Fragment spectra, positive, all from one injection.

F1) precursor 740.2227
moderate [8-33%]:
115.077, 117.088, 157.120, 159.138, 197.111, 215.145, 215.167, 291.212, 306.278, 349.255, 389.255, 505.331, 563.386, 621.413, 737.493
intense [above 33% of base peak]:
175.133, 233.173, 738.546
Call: Small ions: 159.138 C9H19O2+. Formula: undetermined. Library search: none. Eluted at 10.3 min.

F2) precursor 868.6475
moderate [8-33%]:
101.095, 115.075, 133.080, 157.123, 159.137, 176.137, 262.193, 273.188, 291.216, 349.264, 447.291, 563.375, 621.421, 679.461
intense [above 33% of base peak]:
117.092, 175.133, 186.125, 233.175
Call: Small ions: 157.123 C9H17O2+, 115.075 C6H11O2+. Formula: undetermined. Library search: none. Eluted at 10.3 min.

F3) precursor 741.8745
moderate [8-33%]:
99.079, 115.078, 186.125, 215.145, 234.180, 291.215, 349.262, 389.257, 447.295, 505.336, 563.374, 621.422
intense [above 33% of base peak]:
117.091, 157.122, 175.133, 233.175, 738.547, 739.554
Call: Small ions: 117.091 C6H13O2+. Formula: undetermined. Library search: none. Eluted at 10.3 min.

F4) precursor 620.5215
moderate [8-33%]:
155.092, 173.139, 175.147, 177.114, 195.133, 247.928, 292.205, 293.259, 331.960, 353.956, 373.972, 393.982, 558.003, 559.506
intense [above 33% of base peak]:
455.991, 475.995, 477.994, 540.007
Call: Small ions: 173.139 C7H17N4O+, 155.092 C6H11N4O+. Formula: undetermined. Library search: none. Eluted at 10.4 min.

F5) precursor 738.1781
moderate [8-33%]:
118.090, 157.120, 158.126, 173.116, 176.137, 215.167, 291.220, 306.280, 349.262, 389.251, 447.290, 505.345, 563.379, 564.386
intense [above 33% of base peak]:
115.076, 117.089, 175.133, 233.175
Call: Small ions: 115.076 C6H11O2+. Formula: undetermined. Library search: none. Eluted at 10.5 min.

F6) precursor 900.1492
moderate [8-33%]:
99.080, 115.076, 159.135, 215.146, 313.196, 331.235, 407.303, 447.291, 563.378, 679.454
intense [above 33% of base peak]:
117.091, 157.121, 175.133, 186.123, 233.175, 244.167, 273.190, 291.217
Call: Small ions: 117.091 C6H13O2+, 115.076 C6H11O2+, 99.080 C6H11O+. Formula: undetermined. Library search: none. Eluted at 10.5 min.

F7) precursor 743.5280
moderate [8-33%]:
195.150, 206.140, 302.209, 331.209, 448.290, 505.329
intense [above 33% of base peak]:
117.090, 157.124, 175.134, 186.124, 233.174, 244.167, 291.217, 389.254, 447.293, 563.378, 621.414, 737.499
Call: Formula: undetermined. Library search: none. Eluted at 10.6 min.

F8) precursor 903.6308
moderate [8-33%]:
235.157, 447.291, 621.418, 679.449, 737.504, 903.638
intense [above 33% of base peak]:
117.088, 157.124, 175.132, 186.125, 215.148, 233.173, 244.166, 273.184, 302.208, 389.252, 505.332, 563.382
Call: Formula: undetermined. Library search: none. Eluted at 10.6 min.

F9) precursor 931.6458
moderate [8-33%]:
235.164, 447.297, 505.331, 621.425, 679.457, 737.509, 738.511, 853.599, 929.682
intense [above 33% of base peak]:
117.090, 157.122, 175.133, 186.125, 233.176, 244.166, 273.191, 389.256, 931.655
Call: Precursor loses C6H6 to 853.599. Small ions: 157.122 C9H17O2+. Formula: undetermined. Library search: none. Eluted at 11.0 min.

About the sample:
Species: Mus musculus
Acquired on: maXis
Study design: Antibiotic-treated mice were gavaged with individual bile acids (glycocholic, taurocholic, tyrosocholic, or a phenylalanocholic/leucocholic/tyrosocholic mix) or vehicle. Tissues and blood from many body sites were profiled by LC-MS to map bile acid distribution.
Health: healthy
Background: antibiotic treated (ampicillin, vancomycin, neomycin, metronidazole)
Material: feces
Method: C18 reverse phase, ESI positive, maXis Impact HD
Treatment: gavage of Glycocholic acid
Extract: methanol-water (7:3)
Data set: Antibiotic Mice All Tissue
